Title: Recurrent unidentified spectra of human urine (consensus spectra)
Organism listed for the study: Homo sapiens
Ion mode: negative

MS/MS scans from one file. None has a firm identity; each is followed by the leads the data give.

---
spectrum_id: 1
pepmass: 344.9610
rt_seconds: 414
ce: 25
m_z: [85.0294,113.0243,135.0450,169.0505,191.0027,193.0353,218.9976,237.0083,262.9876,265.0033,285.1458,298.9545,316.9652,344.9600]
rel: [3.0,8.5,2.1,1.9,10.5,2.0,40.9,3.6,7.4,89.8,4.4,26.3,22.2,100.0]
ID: Precursor loses CO to 316.9652, CH2O2 to 298.9545, SO3 to 265.0033. Small ions: 113.0243 C5H5O3-. Formula candidates: C8H9O11S2- (score 0.49, explains 91%). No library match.

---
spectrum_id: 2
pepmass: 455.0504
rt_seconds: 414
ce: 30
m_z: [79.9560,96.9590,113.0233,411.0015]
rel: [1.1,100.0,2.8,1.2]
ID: Likely inorganic or metal-containing ion. (p = 0.80)

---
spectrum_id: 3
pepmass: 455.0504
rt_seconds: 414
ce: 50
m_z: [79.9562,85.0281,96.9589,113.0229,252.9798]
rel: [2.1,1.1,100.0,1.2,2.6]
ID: Likely inorganic or metal-containing ion. (p = 0.80)

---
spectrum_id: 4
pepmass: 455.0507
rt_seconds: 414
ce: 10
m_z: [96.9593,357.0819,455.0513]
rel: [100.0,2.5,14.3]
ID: Likely inorganic or metal-containing ion. This scan alone may not settle the call. (p = 0.78)

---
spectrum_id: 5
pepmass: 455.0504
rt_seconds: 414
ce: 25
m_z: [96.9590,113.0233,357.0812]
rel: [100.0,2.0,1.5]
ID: Likely inorganic or metal-containing ion. This scan alone may not settle the call. (p = 0.78)

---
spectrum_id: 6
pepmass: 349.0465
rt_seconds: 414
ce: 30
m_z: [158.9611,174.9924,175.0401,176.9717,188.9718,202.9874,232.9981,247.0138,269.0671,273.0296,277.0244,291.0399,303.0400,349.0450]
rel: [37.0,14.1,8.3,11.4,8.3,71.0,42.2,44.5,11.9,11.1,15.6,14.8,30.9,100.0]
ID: Precursor loses CH2O2 to 303.0400, C6H10O4 to 202.9874. Formula candidates: C10H13N4O8S- (score 0.67, explains 97%); C12H14ClN2O8- (score 0.09, explains 93%). Assuming C10H13N4O8S-: fragment formulas: 303.0400 C9H11N4O6S-, 291.0399 C8H11N4O6S-, 277.0244 C7H9N4O6S-, 273.0296 C8H9N4O5S-, 247.0138 C6H7N4O5S-, 232.9981 C5H5N4O5S-, 158.9611 CH3O7S-. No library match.

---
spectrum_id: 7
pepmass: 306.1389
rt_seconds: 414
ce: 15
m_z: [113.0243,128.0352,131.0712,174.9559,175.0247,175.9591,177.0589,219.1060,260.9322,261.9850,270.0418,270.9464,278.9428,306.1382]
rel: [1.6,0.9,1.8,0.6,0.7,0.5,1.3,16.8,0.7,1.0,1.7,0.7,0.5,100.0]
ann: ["C5H5O3-","C5H6NO3-","C6H11O3-",null,null,null,"C7H13O3S-","C10H19O3S- (C3H5NO2 lost)",null,null,null,null,null,"precursor"]
ID: Ion C13H24NO5S-, likely [M-H]- of C13H25NO5S; structure open. Class: Carboxylic acids and derivatives. This scan alone may not settle the call. (p = 0.92)

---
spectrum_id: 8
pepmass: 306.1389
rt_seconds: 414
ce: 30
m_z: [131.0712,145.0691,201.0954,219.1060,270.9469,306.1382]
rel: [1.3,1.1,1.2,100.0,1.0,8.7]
ann: [null,null,null,"C10H19O3S- (C3H5NO2 lost)",null,"precursor"]
ID: Ion formula probably C13H24NO5S-. (p = 0.58)

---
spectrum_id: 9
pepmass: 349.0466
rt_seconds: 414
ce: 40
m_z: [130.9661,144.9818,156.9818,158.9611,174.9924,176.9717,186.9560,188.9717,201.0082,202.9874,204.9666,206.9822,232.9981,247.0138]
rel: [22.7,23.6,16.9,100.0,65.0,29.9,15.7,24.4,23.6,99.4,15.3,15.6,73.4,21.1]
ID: Precursor loses C6H10O4 to 202.9874. Formula candidates: C10H13N4O8S- (score 0.63, explains 95%). Assuming C10H13N4O8S-: fragments: 247.0138 C6H7N4O5S-, 232.9981 C5H5N4O5S-, 186.9560 C2H3O8S-, 158.9611 CH3O7S-. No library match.

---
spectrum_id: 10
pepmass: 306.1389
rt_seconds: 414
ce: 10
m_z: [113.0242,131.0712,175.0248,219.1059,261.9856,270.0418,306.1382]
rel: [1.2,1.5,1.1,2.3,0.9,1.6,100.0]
ann: ["C5H5O3-","C6H11O3-",null,"C10H19O3S- (C3H5NO2 lost)",null,null,"precursor"]
ID: Ion C13H24NO5S-, likely [M-H]- of C13H25NO5S; structure open. Class: Carboxylic acids and derivatives. This scan alone may not settle the call. (p = 0.92)

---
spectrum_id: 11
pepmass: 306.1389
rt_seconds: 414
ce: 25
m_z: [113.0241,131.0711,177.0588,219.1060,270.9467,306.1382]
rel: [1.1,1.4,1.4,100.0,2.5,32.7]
ann: [null,null,null,"C10H19O3S- (C3H5NO2 lost)",null,"precursor"]
ID: Ion formula probably C13H24NO5S-. (p = 0.69)

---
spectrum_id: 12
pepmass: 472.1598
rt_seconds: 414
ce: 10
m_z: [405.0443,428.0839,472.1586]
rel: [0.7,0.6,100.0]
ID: The ion is C20H22N7O7-. This scan alone may not settle the call.

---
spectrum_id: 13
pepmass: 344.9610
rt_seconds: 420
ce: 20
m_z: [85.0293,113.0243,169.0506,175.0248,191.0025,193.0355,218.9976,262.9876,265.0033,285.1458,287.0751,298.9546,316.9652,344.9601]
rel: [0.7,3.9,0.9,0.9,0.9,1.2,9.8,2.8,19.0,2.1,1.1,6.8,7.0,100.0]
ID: Precursor loses CO to 316.9652, CH2O2 to 298.9546, SO3 to 265.0033. Formula candidates: C8H9O11S2- (score 0.53, explains 87%). Assuming C8H9O11S2-: fragment formulas: 316.9652 C7H9O10S2-, 298.9546 C7H7O9S2-, 265.0033 C8H9O8S-, 262.9876 C8H7O8S-, 218.9976 C7H7O6S-, 193.0355 C6H9O7-, 191.0025 C6H7O5S-, 175.0248 C6H7O6-, 169.0506 C8H9O4-, 113.0243 C5H5O3-. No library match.

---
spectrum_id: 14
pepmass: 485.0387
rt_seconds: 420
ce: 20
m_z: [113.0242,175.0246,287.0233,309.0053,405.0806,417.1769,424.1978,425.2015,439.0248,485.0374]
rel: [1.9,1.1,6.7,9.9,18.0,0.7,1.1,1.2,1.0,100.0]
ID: Precursor loses SO3 to 405.0806, C6H8O6 to 309.0053. Small ions: 113.0242 C5H5O3-. Formula candidates: C19H17O13S- (score 0.48, explains 76%). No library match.

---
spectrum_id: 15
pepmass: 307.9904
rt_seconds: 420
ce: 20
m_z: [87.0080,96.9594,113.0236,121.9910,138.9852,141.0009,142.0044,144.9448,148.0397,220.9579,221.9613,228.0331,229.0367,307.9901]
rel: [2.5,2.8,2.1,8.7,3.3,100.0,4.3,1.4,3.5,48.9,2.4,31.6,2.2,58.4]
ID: Precursor loses SO3 to 228.0331. Formula candidates: C9H10NO7S2- (score 0.15, explains 90%). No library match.

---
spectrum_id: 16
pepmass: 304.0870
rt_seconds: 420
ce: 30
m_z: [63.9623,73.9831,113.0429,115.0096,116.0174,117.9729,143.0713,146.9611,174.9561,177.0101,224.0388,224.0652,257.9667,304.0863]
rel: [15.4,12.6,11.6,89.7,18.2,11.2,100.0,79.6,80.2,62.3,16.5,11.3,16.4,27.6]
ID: No confident formula. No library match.

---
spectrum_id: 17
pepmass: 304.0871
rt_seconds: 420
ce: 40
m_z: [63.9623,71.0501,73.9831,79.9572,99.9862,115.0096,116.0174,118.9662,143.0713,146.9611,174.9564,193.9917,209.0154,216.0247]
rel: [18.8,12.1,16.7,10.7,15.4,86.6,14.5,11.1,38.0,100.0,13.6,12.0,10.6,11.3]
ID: No confident formula. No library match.

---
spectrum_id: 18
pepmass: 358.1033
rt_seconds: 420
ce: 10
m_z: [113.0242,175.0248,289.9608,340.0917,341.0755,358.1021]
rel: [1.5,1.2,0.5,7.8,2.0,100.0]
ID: Precursor loses NH3 to 341.0755, H2O to 340.0917. Formula candidates: C17H16N3O6- (score 0.53, explains 90%). If right, neutral C17H17N3O6, [M-H]-. Assuming C17H16N3O6-: main product ions: 341.0755 C17H13N2O6-, 340.0917 C17H14N3O5-, 175.0248 C6H7O6-, 113.0242 C5H5O3-. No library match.

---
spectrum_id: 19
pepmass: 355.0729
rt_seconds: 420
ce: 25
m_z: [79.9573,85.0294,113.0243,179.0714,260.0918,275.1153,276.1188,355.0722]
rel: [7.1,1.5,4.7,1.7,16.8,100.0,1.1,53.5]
ann: [null,null,"C5H5O3-",null,"C12H12N4O3-•","C13H15N4O3- (SO3 lost)",null,"precursor"]
ID: Ion formula probably C13H15N4O6S-. (p = 0.72)

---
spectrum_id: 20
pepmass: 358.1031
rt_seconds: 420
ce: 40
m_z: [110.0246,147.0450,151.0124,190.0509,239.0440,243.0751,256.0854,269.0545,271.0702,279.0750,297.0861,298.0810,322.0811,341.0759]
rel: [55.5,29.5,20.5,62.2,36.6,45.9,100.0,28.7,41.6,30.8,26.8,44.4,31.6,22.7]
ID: Precursor loses NH3 to 341.0759, 2 H2O to 322.0811, C2H4O2 to 298.0810. Small ions: 110.0246 C5H4NO2-. No confident formula. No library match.

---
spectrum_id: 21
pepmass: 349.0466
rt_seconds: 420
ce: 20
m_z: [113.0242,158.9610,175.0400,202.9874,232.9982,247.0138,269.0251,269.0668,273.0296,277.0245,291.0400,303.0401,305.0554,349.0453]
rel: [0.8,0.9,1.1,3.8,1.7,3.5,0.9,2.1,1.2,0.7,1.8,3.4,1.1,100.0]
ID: Precursor loses CO2 to 305.0554, CH2O2 to 303.0401, C6H10O4 to 202.9874. Formula candidates: C10H13N4O8S- (score 0.71, explains 100%); C12H14ClN2O8- (score 0.11, explains 91%). Assuming C10H13N4O8S-: fragments: 305.0554 C9H13N4O6S-, 303.0401 C9H11N4O6S-, 291.0400 C8H11N4O6S-, 277.0245 C7H9N4O6S-, 273.0296 C8H9N4O5S-, 247.0138 C6H7N4O5S-, 232.9982 C5H5N4O5S-, 158.9610 CH3O7S-, 113.0242 C5H5O3-. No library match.

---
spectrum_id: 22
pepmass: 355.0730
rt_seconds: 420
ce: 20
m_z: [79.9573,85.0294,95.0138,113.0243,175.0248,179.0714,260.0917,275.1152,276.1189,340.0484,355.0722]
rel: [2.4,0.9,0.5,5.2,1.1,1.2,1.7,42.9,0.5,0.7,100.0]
ann: [null,null,null,"C5H5O3-",null,null,null,"C13H15N4O3- (SO3 lost)",null,null,"precursor"]
ID: Ion formula probably C13H15N4O6S-. (p = 0.72)

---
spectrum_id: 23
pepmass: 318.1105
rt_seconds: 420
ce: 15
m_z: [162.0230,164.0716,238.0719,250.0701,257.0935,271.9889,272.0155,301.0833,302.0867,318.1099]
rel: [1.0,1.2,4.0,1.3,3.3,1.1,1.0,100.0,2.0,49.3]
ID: Precursor loses NH3 to 301.0833. Formula candidates: C15H16N3O5- (score 0.89, explains 83%). If right, neutral C15H17N3O5, [M-H]-. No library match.

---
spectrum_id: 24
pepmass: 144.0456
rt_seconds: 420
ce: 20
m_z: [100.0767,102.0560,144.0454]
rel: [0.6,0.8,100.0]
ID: Ion C9H6NO-, likely [M-H]- of C9H7NO; structure open.

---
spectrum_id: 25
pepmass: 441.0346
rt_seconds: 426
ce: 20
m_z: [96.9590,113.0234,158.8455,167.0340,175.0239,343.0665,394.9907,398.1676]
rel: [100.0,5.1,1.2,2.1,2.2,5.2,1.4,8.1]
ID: Formula candidates: C14H17O14S- (score 0.66, explains 83%). If right, neutral C14H18O14S, [M-H]-. Assuming C14H17O14S-: main product ions: 343.0665 C14H15O10-, 113.0234 C5H5O3-, 96.9590 HO4S-. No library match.

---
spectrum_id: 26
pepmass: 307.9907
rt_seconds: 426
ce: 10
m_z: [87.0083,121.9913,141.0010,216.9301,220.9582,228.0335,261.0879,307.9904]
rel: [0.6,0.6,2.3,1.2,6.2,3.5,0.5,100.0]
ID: Precursor loses SO3 to 228.0335. Small ions: 87.0083 C3H3O3-. Formula candidates: C9H10NO7S2- (score 0.26, explains 80%). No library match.

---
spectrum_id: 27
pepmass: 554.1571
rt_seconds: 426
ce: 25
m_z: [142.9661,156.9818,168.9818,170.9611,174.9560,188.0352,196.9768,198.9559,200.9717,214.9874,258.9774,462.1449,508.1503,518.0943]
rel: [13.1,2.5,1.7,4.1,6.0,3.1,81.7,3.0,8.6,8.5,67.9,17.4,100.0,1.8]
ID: Precursor loses CH2O2 to 508.1503. Formula candidates: C21H32NO14S- (score 0.08, explains 96%). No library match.

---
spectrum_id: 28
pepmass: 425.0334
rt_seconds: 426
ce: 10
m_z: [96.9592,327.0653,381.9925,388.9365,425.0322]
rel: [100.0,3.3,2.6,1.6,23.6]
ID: Likely inorganic or metal-containing ion. This scan alone may not settle the call. (p = 0.78)

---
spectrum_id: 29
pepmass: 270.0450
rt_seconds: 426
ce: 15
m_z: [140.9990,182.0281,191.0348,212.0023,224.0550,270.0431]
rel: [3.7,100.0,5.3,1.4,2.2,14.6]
ann: [null,"C8H8NO2S- (C3H4O3 lost)","C10H7O4- (CH5NOS lost)",null,null,"precursor"]
ID: Ion C11H12NO5S-, likely [M-H]- of C11H13NO5S; structure open. (p = 0.77).
Candidates for C11H13NO5S [M-H]-, with the chance of each: 4-(benzenesulfonyl)morpholine-3-carboxylic acid, O=C(O)C1COCCN1S(=O)(=O)c1ccccc1: 13%; something else: 87%
